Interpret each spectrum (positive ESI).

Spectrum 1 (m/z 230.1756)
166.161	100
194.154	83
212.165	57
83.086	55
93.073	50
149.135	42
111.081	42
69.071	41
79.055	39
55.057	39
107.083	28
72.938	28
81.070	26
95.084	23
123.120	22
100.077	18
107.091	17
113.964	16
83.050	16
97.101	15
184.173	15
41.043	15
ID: Ion C12H24NO3+, likely [M+H]+ of C12H23NO3; structure open. Elutes at 262 s.

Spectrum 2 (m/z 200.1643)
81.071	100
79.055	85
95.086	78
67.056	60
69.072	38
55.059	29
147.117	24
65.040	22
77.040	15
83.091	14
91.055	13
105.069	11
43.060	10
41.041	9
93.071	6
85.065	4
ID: The ion is C11H22NO2+. Elutes at 237 s.
Annotated peaks: m/z 147.117 C11H15+; m/z 105.069 C8H9+; m/z 95.086 C7H11+; m/z 93.071 C7H9+; m/z 91.055 C7H7+; m/z 85.065 C5H9O+; m/z 79.055 C6H7+; m/z 77.040 C6H5+; m/z 65.040 C5H5+

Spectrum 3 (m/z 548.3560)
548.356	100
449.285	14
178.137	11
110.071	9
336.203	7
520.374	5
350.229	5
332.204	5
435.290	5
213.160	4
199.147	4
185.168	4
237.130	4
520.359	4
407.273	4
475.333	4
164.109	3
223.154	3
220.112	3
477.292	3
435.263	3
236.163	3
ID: Tentative composition C27H46N7O5+. This scan alone may not settle the call. Elutes at 255 s.
Annotated peaks: m/z 548.356 C27H46N7O5+ precursor; m/z 520.359 C26H46N7O4+; m/z 475.333 C26H43N4O4+; m/z 449.285 C22H37N6O4+; m/z 435.263 C22H35N4O5+; m/z 350.229 C16H28N7O2+; m/z 336.203 C16H26N5O3+; m/z 332.204 C12H26N7O4+; m/z 237.130 C6H17N6O4+; m/z 236.163 C10H18N7+; m/z 220.112 C16H14N+; m/z 213.160 C11H21N2O2+; m/z 110.071 C5H8N3+

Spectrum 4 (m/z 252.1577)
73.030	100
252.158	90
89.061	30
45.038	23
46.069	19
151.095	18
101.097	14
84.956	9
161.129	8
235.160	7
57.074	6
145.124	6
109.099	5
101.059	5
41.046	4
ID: The ion is C12H23NNaO3+. This ion alone may not settle the call. Elutes at 263 s.

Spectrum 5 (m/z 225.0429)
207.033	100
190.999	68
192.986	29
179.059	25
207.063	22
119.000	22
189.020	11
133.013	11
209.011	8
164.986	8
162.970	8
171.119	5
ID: Likely siloxane background ion. Elutes at 244 s.

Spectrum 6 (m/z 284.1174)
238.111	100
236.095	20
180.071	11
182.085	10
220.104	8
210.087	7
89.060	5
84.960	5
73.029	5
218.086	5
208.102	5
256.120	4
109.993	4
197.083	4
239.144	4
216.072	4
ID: Neutral losses: CH2O2 to 238.111. Low-mass fragments fit 89.060 C4H9O2+. Ranked ion formulas (unconfirmed): C10H22NO6S+ (68% of fragment height). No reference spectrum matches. Elutes at 245 s.

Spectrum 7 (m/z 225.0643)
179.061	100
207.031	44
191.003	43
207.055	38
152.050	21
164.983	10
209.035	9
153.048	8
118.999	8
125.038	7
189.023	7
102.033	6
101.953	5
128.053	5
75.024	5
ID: Tentative composition C13H9N2O2+. This scan alone may not settle the call. Elutes at 248 s.
Possible structures for C13H8N2O2 [M+H]+ (probability): phenazine-1-carboxylic acid, O=C(O)c1cccc2nc3ccccc3nc12: 0.42; none of these: 0.58
Annotated peaks: m/z 207.055 C13H7N2O+; m/z 179.061 C12H7N2+; m/z 152.050 C11H6N+; m/z 102.033 C7H4N+

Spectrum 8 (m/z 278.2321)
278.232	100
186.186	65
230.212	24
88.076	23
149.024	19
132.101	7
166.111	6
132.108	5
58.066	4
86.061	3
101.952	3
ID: Ion C14H32NO4+, likely [M+H]+ of C14H31NO4; structure open. Likely class: Organonitrogen compounds. Elutes at 231 s.
Possible structures for C14H31NO4 [M+H]+ (probability): CCCCCCCC[N+]([O-])(CCO)CCOCCO (in silico): 0.18; 3-[2,3-dihydroxypropyl(octyl)amino]propane-1,2-diol, CCCCCCCCN(CC(O)CO)CC(O)CO: 0.04; none of these: 0.78
Annotated peaks: m/z 278.232 C14H32NO4+ precursor; m/z 230.212 C13H28NO2+; m/z 186.186 C11H24NO+; m/z 132.101 C6H14NO2+; m/z 88.076 C4H10NO+; m/z 86.061 C4H8NO+; m/z 58.066 C3H8N+

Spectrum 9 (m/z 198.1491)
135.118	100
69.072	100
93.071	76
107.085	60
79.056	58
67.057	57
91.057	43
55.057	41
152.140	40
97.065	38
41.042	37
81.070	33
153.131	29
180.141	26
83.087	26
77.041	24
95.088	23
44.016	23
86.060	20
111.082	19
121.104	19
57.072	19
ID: The ion is C11H20NO2+. This scan alone may not settle the call. Some main peaks are unassigned, so the spectrum may be mixed. Elutes at 234 s.

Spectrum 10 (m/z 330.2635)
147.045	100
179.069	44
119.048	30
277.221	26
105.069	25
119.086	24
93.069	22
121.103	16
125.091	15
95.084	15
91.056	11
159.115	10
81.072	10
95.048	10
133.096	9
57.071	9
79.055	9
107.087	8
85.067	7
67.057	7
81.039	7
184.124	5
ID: The ion is C18H36NO4+. Elutes at 257 s.

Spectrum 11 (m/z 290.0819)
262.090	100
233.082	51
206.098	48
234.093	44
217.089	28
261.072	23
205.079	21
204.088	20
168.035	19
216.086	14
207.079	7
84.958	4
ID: Ion C18H12NO3+, likely [M+H]+ of C18H11NO3; structure open. Elutes at 261 s.

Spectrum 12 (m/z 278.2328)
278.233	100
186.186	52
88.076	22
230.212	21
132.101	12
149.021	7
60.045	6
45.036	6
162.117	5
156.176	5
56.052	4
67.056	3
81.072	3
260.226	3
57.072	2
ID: Ion C14H32NO4+, likely [M+H]+ of C14H31NO4; structure open. Likely class: Organonitrogen compounds. Elutes at 234 s.
Possible structures for C14H31NO4 [M+H]+ (probability): CCCCCCCC[N+]([O-])(CCO)CCOCCO (in silico): 0.18; 3-[2,3-dihydroxypropyl(octyl)amino]propane-1,2-diol, CCCCCCCCN(CC(O)CO)CC(O)CO: 0.04; none of these: 0.78
Annotated peaks: m/z 278.233 C14H32NO4+ precursor; m/z 230.212 C13H28NO2+; m/z 186.186 C11H24NO+; m/z 156.176 C10H22N+; m/z 88.076 C4H10NO+; m/z 67.056 C5H7+; m/z 60.045 C2H6NO+

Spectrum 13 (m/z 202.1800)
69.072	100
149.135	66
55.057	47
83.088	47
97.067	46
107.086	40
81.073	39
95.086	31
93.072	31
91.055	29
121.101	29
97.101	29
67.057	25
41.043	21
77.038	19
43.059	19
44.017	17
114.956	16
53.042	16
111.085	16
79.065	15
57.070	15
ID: The ion is C11H24NO2+. This scan alone may not settle the call. Some main peaks are unassigned, so the spectrum may be mixed. Elutes at 240 s.

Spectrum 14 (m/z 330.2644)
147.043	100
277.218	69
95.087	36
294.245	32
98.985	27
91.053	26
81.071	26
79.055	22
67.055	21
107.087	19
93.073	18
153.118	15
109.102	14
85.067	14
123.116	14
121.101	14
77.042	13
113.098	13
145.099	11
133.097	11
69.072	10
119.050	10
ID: The ion is C18H36NO4+. Elutes at 260 s.
Annotated peaks: m/z 294.245 C18H32NO2+; m/z 277.218 C18H29O2+; m/z 123.116 C9H15+; m/z 121.101 C9H13+; m/z 119.050 C8H7O+; m/z 113.098 C7H13O+; m/z 109.102 C8H13+; m/z 107.087 C8H11+; m/z 95.087 C7H11+; m/z 81.071 C6H9+; m/z 79.055 C6H7+; m/z 67.055 C5H7+

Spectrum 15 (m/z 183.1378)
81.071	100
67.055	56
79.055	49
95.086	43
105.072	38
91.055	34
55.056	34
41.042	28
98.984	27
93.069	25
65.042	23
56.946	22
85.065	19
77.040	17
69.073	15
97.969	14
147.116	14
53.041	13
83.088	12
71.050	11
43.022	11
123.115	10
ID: Ion C11H19O2+, likely [M+H]+ of C11H18O2; structure open. Elutes at 244 s.
Annotated peaks: m/z 95.086 C7H11+; m/z 93.069 C7H9+; m/z 91.055 C7H7+; m/z 85.065 C5H9O+; m/z 81.071 C6H9+; m/z 79.055 C6H7+; m/z 77.040 C6H5+; m/z 71.050 C4H7O+; m/z 67.055 C5H7+

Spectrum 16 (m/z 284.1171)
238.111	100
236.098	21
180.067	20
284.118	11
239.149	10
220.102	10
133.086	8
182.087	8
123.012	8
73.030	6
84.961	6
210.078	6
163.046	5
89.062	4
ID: Neutral losses: CH2O2 to 238.111. Low-mass fragments fit 73.030 C3H5O2+. Ranked ion formulas (unconfirmed): C10H22NO6S+ (62% of fragment height). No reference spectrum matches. Elutes at 247 s.

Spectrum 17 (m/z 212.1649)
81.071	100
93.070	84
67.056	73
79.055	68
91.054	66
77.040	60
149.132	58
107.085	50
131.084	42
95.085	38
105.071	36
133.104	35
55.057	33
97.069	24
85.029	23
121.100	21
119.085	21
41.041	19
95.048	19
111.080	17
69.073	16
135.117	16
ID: The ion is C12H22NO2+. Elutes at 253 s.
Annotated peaks: m/z 149.132 C11H17+; m/z 135.117 C10H15+; m/z 121.100 C9H13+; m/z 119.085 C9H11+; m/z 111.080 C7H11O+; m/z 107.085 C8H11+; m/z 105.071 C8H9+; m/z 95.085 C7H11+; m/z 93.070 C7H9+; m/z 91.054 C7H7+; m/z 85.029 C4H5O2+; m/z 79.055 C6H7+; m/z 67.056 C5H7+

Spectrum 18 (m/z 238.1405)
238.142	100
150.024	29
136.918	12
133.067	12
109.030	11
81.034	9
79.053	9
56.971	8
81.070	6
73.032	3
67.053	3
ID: The ion is C11H21NNaO3+. This ion alone may not settle the call. Elutes at 231 s.

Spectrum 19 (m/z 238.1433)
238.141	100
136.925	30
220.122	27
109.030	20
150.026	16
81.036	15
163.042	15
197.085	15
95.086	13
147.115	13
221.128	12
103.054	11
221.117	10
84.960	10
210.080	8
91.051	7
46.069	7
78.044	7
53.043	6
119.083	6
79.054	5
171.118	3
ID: The ion is C11H21NNaO3+. This ion alone may not settle the call. Elutes at 235 s.

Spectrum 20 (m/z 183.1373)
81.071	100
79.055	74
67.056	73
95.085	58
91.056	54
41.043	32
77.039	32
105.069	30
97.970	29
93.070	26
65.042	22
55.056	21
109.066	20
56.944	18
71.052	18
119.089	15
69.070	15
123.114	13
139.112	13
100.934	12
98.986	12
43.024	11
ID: Ion C11H19O2+, likely [M+H]+ of C11H18O2; structure open. Elutes at 241 s.
Annotated peaks: m/z 139.112 C9H15O+; m/z 109.066 C7H9O+; m/z 95.085 C7H11+; m/z 93.070 C7H9+; m/z 81.071 C6H9+; m/z 79.055 C6H7+; m/z 77.039 C6H5+; m/z 69.070 C5H9+; m/z 67.056 C5H7+

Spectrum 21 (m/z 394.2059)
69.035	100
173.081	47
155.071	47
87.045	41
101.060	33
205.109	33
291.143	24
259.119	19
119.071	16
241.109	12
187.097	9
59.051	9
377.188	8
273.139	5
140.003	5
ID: Ion C17H32NO9+, likely [M+NH4]+ of C17H28O9; structure open. Elutes at 256 s.
Possible structures for C17H28O9 [M+NH4]+ (probability): COC(=O)CC(C)OC(=O)CC(C)OC(=O)CC(C)OC(=O)CC(C)O (in silico): 0.18; none of these: 0.82
Annotated peaks: m/z 291.143 C13H23O7+; m/z 259.119 C12H19O6+; m/z 205.109 C9H17O5+; m/z 187.097 C9H15O4+; m/z 173.081 C8H13O4+; m/z 155.071 C8H11O3+; m/z 119.071 C5H11O3+; m/z 101.060 C5H9O2+; m/z 87.045 C4H7O2+

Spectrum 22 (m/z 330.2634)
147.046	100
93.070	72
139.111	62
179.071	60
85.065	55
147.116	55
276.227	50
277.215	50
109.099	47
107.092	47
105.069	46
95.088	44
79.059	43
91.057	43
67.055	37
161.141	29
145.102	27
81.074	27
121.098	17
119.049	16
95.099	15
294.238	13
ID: The ion is C18H36NO4+. Elutes at 255 s.

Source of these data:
Source given for the study: unidentified soil organisms
Acquired on: TripleTOF 5600
Method: positive mode, TripleTOF 5600
Material: soil
Project: Nitrogen deposition soil samples
Accession: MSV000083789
